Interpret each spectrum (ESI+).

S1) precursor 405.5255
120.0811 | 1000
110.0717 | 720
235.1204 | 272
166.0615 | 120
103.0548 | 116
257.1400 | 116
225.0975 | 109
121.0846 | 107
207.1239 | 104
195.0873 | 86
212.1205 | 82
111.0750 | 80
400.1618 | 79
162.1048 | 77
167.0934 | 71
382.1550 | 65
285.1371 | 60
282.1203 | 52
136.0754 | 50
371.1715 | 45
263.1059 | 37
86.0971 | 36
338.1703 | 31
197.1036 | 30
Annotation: Fragments with one fitting formula: 120.0811 C8H10N+, 103.0548 C8H7+. Commonly read as 120.0811 (phenylalanine immonium), though other structures fit. No confident formula. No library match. Retention time: 3.3 min.

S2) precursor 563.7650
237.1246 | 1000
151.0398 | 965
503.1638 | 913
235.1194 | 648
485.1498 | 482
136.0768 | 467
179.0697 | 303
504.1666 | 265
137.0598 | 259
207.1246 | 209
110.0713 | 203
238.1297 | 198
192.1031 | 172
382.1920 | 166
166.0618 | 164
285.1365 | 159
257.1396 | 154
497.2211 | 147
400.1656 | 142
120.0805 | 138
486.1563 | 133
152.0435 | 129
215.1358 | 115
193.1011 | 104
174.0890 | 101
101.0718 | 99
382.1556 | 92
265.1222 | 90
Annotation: Fragments with one fitting formula: 136.0768 C8H10NO+, 120.0805 C8H10N+, 110.0713 C5H8N3+. Commonly read as 136.0768 (tyrosine immonium), 110.0713 (histidine immonium), though other structures fit. No confident formula. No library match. Retention time: 3.7 min.

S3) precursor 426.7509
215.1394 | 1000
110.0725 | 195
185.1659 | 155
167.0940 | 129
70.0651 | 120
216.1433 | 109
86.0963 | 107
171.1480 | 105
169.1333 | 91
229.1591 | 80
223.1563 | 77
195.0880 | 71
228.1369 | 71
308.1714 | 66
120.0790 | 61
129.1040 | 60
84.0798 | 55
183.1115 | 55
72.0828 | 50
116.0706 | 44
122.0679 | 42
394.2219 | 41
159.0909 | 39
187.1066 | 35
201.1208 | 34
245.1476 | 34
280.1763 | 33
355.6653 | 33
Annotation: Fragments with one fitting formula: 86.0963 C5H12N+, 70.0651 C4H8N+. No confident formula. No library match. Retention time: 3.1 min.

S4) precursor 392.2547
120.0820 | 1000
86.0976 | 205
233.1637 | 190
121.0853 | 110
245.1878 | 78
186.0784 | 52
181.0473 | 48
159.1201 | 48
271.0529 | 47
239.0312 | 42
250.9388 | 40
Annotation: Fragments: 120.0820 C8H10N+, 86.0976 C5H12N+. [M+H]+ of C21H33N3O4; a weak lead is Phe-Leu-Ile, CCC(C)C(NC(=O)C(CC(C)C)NC(=O)C(N)Cc1ccccc1)C(=O)O or something close to it. Likely class: Polypeptides. Retention time: 3.7 min.

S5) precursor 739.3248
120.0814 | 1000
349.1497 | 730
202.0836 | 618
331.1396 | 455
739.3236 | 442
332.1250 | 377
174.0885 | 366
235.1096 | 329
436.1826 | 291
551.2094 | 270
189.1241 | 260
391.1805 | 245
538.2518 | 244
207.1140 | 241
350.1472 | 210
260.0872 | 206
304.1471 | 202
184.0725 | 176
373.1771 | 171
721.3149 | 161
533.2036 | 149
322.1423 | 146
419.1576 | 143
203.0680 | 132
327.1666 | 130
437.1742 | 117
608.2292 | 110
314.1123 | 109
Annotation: Neutral losses: H2O to 721.3149. Fragments with one fitting formula: 120.0814 C8H10N+. Commonly read as 120.0814 (phenylalanine immonium), though other structures fit. Candidate ion formulas, none certain: C30H51N4O17+ (100% of fragment height); C42H47N2O10+ (96% of fragment height). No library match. Retention time: 3.1 min.

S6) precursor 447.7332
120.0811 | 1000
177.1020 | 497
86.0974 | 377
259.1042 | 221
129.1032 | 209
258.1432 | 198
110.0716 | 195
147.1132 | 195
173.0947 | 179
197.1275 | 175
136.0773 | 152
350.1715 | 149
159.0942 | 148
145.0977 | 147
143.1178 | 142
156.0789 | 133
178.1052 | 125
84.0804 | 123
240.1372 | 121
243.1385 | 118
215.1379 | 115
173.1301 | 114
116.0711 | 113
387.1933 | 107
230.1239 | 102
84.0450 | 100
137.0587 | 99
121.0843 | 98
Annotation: Fragments with one fitting formula: 129.1032 C6H13N2O+, 120.0811 C8H10N+, 86.0974 C5H12N+. Commonly read as 120.0811 (phenylalanine immonium), 86.0974 (leucine or isoleucine immonium), though other structures fit. No confident formula. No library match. Retention time: 2.9 min.

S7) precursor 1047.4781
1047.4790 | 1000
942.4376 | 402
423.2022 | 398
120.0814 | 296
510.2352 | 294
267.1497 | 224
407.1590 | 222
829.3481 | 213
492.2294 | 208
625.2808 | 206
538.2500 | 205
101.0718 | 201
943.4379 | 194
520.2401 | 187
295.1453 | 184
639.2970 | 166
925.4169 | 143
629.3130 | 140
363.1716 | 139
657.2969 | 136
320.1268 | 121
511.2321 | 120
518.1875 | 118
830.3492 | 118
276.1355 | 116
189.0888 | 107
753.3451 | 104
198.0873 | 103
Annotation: Fragments with one fitting formula: 120.0814 C8H10N+, 101.0718 C4H9N2O+. Commonly read as 120.0814 (phenylalanine immonium), though other structures fit. No confident formula. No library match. Retention time: 3.8 min.

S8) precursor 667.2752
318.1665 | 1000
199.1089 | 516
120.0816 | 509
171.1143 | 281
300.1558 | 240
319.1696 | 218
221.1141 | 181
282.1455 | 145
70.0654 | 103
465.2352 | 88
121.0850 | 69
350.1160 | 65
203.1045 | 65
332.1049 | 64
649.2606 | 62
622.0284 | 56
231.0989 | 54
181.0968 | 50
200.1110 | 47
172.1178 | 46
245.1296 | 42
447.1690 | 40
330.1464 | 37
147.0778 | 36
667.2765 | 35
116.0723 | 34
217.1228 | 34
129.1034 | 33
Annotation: Fragments with one fitting formula: 120.0816 C8H10N+, 70.0654 C4H8N+. Commonly read as 120.0816 (phenylalanine immonium), though other structures fit. No confident formula. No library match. Retention time: 3.0 min.

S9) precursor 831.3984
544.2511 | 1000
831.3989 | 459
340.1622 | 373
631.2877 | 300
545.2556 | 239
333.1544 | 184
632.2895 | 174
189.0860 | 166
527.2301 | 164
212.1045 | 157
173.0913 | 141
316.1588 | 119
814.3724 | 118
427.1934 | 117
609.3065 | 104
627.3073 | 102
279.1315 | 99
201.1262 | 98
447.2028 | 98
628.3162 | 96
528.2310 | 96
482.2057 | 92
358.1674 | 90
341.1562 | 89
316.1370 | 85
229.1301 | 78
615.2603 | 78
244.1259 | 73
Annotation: Neutral losses: NH3 to 814.3724. No confident formula. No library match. Retention time: 3.2 min.

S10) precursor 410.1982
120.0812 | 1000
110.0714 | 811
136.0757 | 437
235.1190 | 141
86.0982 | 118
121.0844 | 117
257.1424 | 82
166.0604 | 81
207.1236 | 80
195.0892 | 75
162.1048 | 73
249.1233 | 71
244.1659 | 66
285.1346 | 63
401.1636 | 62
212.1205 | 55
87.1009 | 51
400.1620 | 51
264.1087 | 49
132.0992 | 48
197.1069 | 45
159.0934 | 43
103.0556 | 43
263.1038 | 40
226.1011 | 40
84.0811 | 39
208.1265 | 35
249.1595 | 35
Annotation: Fragments with one fitting formula: 120.0812 C8H10N+, 110.0714 C5H8N3+. Commonly read as 120.0812 (phenylalanine immonium), 110.0714 (histidine immonium), though other structures fit. No confident formula. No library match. Retention time: 3.4 min.

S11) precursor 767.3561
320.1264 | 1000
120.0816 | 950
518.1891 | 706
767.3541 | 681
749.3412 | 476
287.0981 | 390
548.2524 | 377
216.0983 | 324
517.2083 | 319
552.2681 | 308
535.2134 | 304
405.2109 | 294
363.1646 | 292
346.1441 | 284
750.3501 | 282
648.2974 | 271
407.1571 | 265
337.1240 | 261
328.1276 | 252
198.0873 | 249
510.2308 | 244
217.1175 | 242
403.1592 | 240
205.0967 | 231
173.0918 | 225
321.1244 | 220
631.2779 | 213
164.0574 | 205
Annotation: Fragments with one fitting formula: 173.0918 C7H13N2O3+, 120.0816 C8H10N+. Commonly read as 120.0816 (phenylalanine immonium), though other structures fit. No confident formula. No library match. Retention time: 3.3 min.

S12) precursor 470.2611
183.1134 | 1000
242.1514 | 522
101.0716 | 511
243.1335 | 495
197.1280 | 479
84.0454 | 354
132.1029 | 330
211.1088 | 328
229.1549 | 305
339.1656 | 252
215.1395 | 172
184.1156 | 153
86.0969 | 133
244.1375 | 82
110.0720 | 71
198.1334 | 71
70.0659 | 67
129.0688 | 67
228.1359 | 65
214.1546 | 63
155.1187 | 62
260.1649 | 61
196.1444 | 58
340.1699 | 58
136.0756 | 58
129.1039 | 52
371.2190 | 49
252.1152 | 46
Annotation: Assigned ions: 242.1514 C11H20N3O3+, 211.1088 C10H15N2O3+, 183.1134 C9H15N2O2+, 132.1029 C6H14NO2+, 101.0716 C4H9N2O+, 84.0454 C4H6NO+. C21H36N5O7+; most likely C21H35N5O7 as [M+H]+. No structure assigned. Retention time: 3.3 min.
Structure candidates for C21H35N5O7 [M+H]+, most likely first: CC(C)CC(NC(=O)C(CCC(N)=O)NC(=O)C(NC(=O)C1CCC(=O)N1)C(C)C)C(=O)O (in silico) (0.08); CCC(C)C(NC(=O)C(CCC(N)=O)NC(=O)C(NC(=O)C1CCC(=O)N1)C(C)C)C(=O)O (in silico) (0.07); not listed (0.85)

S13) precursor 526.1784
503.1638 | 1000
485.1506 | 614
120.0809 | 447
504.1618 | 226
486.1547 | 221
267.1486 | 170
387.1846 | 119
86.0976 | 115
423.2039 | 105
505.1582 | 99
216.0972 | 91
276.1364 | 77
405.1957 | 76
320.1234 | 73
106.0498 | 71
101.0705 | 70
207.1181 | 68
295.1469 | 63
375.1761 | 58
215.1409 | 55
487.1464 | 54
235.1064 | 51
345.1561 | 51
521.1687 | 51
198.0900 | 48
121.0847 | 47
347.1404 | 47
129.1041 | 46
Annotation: Fragments with one fitting formula: 120.0809 C8H10N+, 106.0498 C3H8NO3+, 101.0705 C4H9N2O+. Commonly read as 120.0809 (phenylalanine immonium), though other structures fit. No confident formula. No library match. Retention time: 3.7 min.

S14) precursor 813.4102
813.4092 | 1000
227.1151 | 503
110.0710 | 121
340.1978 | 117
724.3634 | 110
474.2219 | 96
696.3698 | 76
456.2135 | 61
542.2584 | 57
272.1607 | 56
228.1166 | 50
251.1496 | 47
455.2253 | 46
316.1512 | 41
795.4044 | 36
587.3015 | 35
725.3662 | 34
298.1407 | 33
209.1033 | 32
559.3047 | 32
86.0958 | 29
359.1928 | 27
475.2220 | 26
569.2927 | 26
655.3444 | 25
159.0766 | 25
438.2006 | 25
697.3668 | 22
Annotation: Assigned ions: 724.3634 C31H50N9O11+, 696.3698 C30H50N9O10+, 227.1151 C9H15N4O3+, 110.0710 C5H8N3+. C34H57N10O13+; most likely C34H56N10O13 as [M+H]+. No structure assigned. Likely class: Polypeptides. Retention time: 3.0 min.

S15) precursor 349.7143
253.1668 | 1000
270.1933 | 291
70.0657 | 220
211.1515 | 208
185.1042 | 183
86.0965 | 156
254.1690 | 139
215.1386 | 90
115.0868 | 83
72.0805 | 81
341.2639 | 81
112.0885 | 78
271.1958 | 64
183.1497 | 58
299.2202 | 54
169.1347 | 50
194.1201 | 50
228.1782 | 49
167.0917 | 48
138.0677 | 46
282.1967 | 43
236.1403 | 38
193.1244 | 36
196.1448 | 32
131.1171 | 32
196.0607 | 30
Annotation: Fragments with one fitting formula: 115.0868 C5H11N2O+, 86.0965 C5H12N+, 70.0657 C4H8N+. Commonly read as 86.0965 (leucine or isoleucine immonium), 70.0657 (proline immonium), though other structures fit. No confident formula. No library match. Retention time: 2.9 min.

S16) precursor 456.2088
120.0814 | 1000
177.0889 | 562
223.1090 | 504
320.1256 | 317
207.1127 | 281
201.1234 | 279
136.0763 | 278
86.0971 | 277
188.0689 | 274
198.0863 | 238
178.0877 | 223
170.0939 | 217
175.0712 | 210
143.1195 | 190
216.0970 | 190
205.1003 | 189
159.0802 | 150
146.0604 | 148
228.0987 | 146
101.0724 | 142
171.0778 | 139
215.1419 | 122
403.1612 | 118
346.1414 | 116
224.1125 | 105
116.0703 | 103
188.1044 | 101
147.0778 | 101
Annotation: Fragments with one fitting formula: 136.0763 C8H10NO+, 120.0814 C8H10N+, 86.0971 C5H12N+. Commonly read as 136.0763 (tyrosine immonium), 120.0814 (phenylalanine immonium), 86.0971 (leucine or isoleucine immonium), though other structures fit. No confident formula. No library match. Retention time: 3.1 min.

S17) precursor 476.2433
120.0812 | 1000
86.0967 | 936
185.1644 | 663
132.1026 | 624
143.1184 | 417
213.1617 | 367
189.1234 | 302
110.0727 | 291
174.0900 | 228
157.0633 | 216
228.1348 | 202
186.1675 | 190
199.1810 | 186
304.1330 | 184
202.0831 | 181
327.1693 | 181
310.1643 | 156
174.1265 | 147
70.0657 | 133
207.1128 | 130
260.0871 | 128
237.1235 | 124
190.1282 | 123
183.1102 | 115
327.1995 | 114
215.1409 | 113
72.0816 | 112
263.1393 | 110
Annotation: Fragments with one fitting formula: 132.1026 C6H14NO2+, 120.0812 C8H10N+, 86.0967 C5H12N+. Commonly read as 120.0812 (phenylalanine immonium), though other structures fit. No confident formula. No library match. Retention time: 3.5 min.

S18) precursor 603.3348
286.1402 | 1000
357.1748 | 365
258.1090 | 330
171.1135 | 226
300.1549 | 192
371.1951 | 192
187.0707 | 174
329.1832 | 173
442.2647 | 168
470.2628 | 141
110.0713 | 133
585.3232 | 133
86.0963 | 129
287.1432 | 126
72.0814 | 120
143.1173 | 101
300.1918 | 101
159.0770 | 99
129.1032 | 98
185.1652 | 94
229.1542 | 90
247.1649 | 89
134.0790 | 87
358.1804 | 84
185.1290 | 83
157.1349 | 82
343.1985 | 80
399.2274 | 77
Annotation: Neutral losses: H2O to 585.3232. Fragments with one fitting formula: 171.1135 C8H15N2O2+, 110.0713 C5H8N3+, 86.0963 C5H12N+. Candidate ion formulas, none certain: C26H47N6O10+ (100% of fragment height). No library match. Retention time: 2.9 min.

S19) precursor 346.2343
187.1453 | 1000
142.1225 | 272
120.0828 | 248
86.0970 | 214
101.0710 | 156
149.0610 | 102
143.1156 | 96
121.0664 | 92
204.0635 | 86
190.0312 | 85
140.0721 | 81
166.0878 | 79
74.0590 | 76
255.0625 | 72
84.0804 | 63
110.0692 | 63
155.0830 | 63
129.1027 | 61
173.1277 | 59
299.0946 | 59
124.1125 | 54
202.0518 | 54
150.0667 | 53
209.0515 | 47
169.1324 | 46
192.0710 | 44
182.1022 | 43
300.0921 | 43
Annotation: Fragments with one fitting formula: 101.0710 C4H9N2O+, 86.0970 C5H12N+, 84.0804 C5H10N+. Commonly read as 86.0970 (leucine or isoleucine immonium), though other structures fit. Candidate ion formulas, none certain: C16H32N3O5+ (46% of fragment height). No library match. Retention time: 2.9 min.

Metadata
Organism: Acinonyx jubatus
Instrument: maXis
Material: feces
Treatment: beef-only diet
Method: C18 UHPLC, maXis Q-TOF, positive mode
Extract: 50% methanol
Data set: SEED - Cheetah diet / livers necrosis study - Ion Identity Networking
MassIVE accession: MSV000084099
